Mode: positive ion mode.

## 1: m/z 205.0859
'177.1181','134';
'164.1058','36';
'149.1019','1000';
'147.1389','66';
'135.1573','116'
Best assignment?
Best ion formula, uncertain: C12H13O3+. A better scan would help confirm this. Much of the strong signal is not assigned to this ion. Observed at 19 s.

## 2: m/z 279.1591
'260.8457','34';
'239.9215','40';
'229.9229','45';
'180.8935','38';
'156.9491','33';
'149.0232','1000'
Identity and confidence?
C16H23O4+; most likely C16H22O4 as [M+H]+. No structure assigned. A better scan would help confirm this. Observed at 27 s.
Peak assignments: 149.0232 C8H5O3+
Ranked candidates for C16H22O4 [M+H]+: Dibutyl phthalate, CCCCOC(=O)c1ccccc1C(=O)OCCCC 0.30 | MEHP, CCCCC(CC)COC(=O)c1ccccc1C(=O)O 0.09 | Diisobutyl phthalate, CC(C)COC(=O)c1ccccc1C(=O)OCC(C)C 0.08 | Octyl hydrogen phthalate, CCCCCCCCOC(=O)c1ccccc1C(=O)O 0.05 | something else 0.48

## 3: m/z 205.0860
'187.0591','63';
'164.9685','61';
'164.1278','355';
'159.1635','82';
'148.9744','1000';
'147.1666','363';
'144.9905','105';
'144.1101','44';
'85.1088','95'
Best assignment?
Best ion formula, uncertain: C12H13O3+. A better scan would help confirm this. Much of the strong signal is not assigned to this ion. Observed at 32 s.

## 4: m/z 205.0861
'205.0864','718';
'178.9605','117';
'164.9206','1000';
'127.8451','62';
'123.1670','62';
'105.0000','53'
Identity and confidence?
Best ion formula, uncertain: C12H13O3+. A better scan would help confirm this. Observed at 43 s.

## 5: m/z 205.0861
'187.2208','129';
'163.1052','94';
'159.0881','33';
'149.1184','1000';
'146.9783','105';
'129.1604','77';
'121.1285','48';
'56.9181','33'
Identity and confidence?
Best ion formula, uncertain: C12H13O3+. A better scan would help confirm this. Much of the strong signal is not assigned to this ion. Observed at 45 s.

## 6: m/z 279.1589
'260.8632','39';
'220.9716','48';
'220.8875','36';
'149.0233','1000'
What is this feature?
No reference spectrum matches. Ranked ion formulas (unconfirmed): C16H23O4+ (score 0.60, explains 38%). The first would be C16H22O4 as [M+H]+. Observed at 53 s.

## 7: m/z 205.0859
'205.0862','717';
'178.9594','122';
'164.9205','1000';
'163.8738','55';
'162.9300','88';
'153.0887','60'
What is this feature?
Best ion formula, uncertain: C12H13O3+. A better scan would help confirm this. Observed at 56 s.

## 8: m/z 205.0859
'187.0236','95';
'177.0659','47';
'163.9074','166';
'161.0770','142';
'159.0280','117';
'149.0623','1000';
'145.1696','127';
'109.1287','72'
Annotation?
Best ion formula, uncertain: C12H13O3+. A better scan would help confirm this. Much of the strong signal is not assigned to this ion. Observed at 58 s.

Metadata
Source: Homo sapiens
Study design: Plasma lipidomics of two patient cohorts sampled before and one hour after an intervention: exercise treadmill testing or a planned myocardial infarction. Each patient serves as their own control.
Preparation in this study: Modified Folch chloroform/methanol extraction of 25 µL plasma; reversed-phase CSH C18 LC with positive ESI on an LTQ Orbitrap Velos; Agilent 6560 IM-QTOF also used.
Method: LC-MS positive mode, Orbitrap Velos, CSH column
Material: plasma
Extract: modified Folch chloroform/methanol
Project: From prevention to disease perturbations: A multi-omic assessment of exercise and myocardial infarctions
